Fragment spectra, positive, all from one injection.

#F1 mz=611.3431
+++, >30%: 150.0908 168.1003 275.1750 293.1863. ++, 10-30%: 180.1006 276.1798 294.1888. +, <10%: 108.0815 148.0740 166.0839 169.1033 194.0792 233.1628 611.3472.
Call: Tentative composition C33H47N4O7+. Retention time: 286 s.
Peak formulas, by exact mass: 108.0815: C7H10N+ | 148.0740: C9H10NO+ | 150.0908: C9H12NO+ | 168.1003: C9H14NO2+ | 180.1006: C10H14NO2+ | 194.0792: C10H12NO3+ | 233.1628: C14H21N2O+ | 275.1750: C16H23N2O2+ | 611.3472: C33H47N4O7+ (precursor)

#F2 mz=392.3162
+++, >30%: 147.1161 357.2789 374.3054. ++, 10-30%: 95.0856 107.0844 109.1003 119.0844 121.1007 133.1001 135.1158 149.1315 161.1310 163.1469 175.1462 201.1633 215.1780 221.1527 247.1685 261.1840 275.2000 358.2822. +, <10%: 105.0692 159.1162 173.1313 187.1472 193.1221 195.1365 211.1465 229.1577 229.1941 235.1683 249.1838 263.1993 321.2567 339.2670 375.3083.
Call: [M+H]+ of C24H41NO3; a weak lead is CC(CCC(=O)O)C1CCC2C3C(O)CC4CC(N)CCC4(C)C3CCC12C or something close to it. Retention time: 291 s.
Peak formulas, by exact mass: 95.0856: C7H11+ | 105.0692: C8H9+ | 107.0844: C8H11+ | 109.1003: C8H13+ | 119.0844: C9H11+ | 121.1007: C9H13+ | 133.1001: C10H13+ | 135.1158: C10H15+ | 147.1161: C11H15+ | 149.1315: C11H17+ | 159.1162: C12H15+ | 161.1310: C12H17+ | 163.1469: C12H19+ | 173.1313: C13H17+ | 175.1462: C13H19+ | 187.1472: C14H19+ | 193.1221: C12H17O2+ | 195.1365: C12H19O2+ | 201.1633: C15H21+ | 211.1465: C16H19+ | 215.1780: C16H23+ | 221.1527: C14H21O2+ | 229.1941: C17H25+ | 235.1683: C15H23O2+ | 247.1685: C16H23O2+ | 249.1838: C16H25O2+ | 261.1840: C17H25O2+ | 263.1993: C17H27O2+ | 275.2000: C18H27O2+ | 321.2567: C24H33+ (loss of H9NO3) | 339.2670: C24H35O+ (loss of 2 H2O + NH3) | 357.2789: C24H37O2+ (loss of H2O + NH3) | 374.3054: C24H40NO2+ (loss of H2O)
Ranked candidates for C24H41NO3 [M+H]+: CC(CCC(=O)O)C1CCC2C3C(O)CC4CC(N)CCC4(C)C3CCC12C 12% | CC(CCC(=O)O)C1CCC2C3CCC4CC(N)CCC4(C)C3CC(O)C12C 8% | other 80%

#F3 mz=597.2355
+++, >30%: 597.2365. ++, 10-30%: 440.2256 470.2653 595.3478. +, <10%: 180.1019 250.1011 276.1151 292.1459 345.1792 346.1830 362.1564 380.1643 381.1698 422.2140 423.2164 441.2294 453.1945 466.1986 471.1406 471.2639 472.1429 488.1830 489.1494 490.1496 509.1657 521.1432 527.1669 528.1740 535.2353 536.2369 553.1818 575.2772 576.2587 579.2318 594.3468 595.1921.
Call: The ion is C33H35FN2NaO6+. This ion alone may not settle the call. Retention time: 300 s.
Peak formulas, by exact mass: 250.1011: C17H13FN+ | 471.2639: C30H35N2O3+ | 509.1657: C28H26N2NaO6+ (loss of C5H9F) | 535.2353: C32H33FN2NaO3+ (loss of CH2O3) | 597.2365: C33H35FN2NaO6+ (precursor)

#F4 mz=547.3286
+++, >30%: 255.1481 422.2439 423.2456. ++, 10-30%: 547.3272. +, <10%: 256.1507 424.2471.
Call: Likely formula C32H42N4O4 ([M+H]+, ion C32H43N4O4+). Class: Tetrapyrroles and derivatives. Retention time: 311 s.
Peak formulas, by exact mass: 255.1481: C16H19N2O+ | 547.3272: C32H43N4O4+ (precursor)

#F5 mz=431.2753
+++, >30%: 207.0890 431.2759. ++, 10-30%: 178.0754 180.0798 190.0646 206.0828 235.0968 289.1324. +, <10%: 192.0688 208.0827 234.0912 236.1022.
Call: Tentative composition C24H40NaO5+. A better scan would help confirm this. Some main peaks are unassigned, so the spectrum may be mixed. Retention time: 313 s.

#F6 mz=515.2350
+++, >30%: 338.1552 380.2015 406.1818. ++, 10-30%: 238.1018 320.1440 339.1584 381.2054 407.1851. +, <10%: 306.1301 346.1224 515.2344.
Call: Likely formula C31H31FN2O4 ([M+H]+, ion C31H32FN2O4+). Retention time: 342 s.
Peak formulas, by exact mass: 238.1018: C16H13FN+ | 338.1552: C21H21FNO2+ | 346.1224: C22H17FNO2+ | 515.2344: C31H32FN2O4+ (precursor)
Ranked candidates for C31H31FN2O4 [M+H]+: CC(C)c1c(C(=O)Nc2ccc(O)cc2)c(-c2ccccc2)c(-c2ccc(F)cc2)n1CCCCC(=O)O (in silico) 16% | other 84%

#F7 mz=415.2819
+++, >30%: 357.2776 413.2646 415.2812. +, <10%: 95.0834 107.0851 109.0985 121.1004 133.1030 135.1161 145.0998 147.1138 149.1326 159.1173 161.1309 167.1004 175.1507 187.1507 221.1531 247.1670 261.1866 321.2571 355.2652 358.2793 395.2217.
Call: The ion is C24H40NaO4+. Retention time: 359 s.
Peak formulas, by exact mass: 107.0851: C8H11+ | 121.1004: C9H13+ | 135.1161: C10H15+ | 145.0998: C11H13+ | 149.1326: C11H17+ | 161.1309: C12H17+ | 221.1531: C14H21O2+ | 321.2571: C24H33+ (loss of H7NaO4) | 357.2776: C24H37O2+ (loss of H3NaO2) | 415.2812: C24H40NaO4+ (precursor)

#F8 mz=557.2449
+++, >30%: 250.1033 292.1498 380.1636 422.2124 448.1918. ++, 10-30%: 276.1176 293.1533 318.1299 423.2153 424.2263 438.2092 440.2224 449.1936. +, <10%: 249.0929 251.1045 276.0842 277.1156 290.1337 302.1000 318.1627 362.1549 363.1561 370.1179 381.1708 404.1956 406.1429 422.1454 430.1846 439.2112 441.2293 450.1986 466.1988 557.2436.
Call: [M+H]+ of C33H33FN2O5; a weak lead is O-Hydroxyatorvastatin lactone, CC(C)c1c(C(=O)Nc2ccccc2O)c(-c2ccccc2)c(-c2ccc(F)cc2)n1CCC1CC(O)CC(=O)O1 or something close to it. Class: Pyrroles. Retention time: 361 s.
Peak formulas, by exact mass: 250.1033: C17H13FN+ | 276.0842: C14H14NO5+ | 276.1176: C19H15FN+ | 290.1337: C20H17FN+ | 292.1498: C20H19FN+ | 302.1000: C16H16NO5+ | 318.1299: C17H20NO5+ | 318.1627: C22H21FN+ | 557.2436: C33H34FN2O5+ (precursor)
Ranked candidates for C33H33FN2O5 [M+H]+: O-Hydroxyatorvastatin lactone, CC(C)c1c(C(=O)Nc2ccccc2O)c(-c2ccccc2)c(-c2ccc(F)cc2)n1CCC1CC(O)CC(=O)O1 14% | P-Hydroxyatorvastatin lactone, CC(C)c1c(C(=O)Nc2ccc(O)cc2)c(-c2ccccc2)c(-c2ccc(F)cc2)n1CCC1CC(O)CC(=O)O1 9% | other 77%

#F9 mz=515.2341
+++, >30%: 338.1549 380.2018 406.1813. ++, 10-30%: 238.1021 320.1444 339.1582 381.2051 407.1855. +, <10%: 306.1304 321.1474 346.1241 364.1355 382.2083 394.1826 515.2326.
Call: Likely formula C31H31FN2O4 ([M+H]+, ion C31H32FN2O4+). Retention time: 384 s.
Peak formulas, by exact mass: 238.1021: C16H13FN+ | 320.1444: C21H19FNO+ | 346.1241: C22H17FNO2+ | 515.2326: C31H32FN2O4+ (precursor)
Ranked candidates for C31H31FN2O4 [M+H]+: CC(C)c1c(C(=O)Nc2ccc(O)cc2)c(-c2ccccc2)c(-c2ccc(F)cc2)n1CCCCC(=O)O (in silico) 16% | other 84%

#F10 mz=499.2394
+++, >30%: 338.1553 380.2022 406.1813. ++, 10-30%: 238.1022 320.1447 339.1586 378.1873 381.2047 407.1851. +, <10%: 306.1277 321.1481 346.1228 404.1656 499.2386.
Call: Tentatively CC(C)c1c(C(=O)Nc2ccccc2)c(-c2ccccc2)c(-c2ccc(F)cc2)n1CCCCC(=O)O (C31H31FN2O3, [M+H]+). A better scan would help confirm this. Retention time: 392 s.
Peak formulas, by exact mass: 238.1022: C16H13FN+ | 320.1447: C21H19FNO+ | 338.1553: C21H21FNO2+ | 346.1228: C22H17FNO2+ | 378.1873: C24H25FNO2+ | 380.2022: C24H27FNO2+ | 499.2386: C31H32FN2O3+ (precursor)
Ranked candidates for C31H31FN2O3 [M+H]+: CC(C)c1c(C(=O)Nc2ccccc2)c(-c2ccccc2)c(-c2ccc(F)cc2)n1CCCCC(=O)O 68% | other 32%

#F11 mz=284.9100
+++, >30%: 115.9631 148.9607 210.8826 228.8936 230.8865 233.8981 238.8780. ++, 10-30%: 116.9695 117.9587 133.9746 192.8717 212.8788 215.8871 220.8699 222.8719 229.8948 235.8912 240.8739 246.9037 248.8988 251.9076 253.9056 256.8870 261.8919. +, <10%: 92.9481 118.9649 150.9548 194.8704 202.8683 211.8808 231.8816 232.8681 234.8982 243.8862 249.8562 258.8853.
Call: Likely inorganic or metal-containing ion. Retention time: 666 s.

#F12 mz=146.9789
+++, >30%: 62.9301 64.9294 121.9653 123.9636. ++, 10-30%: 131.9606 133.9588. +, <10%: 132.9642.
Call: Likely inorganic or metal-containing ion. Retention time: 731 s.

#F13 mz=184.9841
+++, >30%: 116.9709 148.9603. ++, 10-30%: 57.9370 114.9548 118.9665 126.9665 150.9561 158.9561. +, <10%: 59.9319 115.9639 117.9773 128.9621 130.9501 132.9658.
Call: Likely inorganic or metal-containing ion. Retention time: 733 s.

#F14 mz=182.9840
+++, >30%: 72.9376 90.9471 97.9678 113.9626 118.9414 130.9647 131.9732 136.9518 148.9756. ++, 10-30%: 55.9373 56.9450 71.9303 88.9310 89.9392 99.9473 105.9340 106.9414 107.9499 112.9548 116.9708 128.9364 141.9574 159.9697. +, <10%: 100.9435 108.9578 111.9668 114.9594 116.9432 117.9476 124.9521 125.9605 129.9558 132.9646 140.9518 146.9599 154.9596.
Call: Likely inorganic or metal-containing ion. Retention time: 746 s.

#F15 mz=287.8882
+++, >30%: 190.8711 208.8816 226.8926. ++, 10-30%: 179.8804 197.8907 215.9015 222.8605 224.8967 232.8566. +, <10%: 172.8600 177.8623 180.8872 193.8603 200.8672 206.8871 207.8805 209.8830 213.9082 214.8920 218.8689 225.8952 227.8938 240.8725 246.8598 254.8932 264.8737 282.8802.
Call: Likely inorganic or metal-containing ion. Retention time: 746 s.

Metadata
Organism: Homo sapiens
Mass spectrometer: impact
Study design: Fecal samples from patients with Crohn's disease or ulcerative colitis who underwent surgery (ileocolonic resection or colectomy) were profiled by untargeted LC-MS/MS. The design allows comparison of the two inflammatory bowel disease groups.
Sample metadata: material: feces; treatment: surgery (ileocolonic resection or colectomy); clinical group: Crohn's disease
Dataset: SEED Grants - IBD Fecal
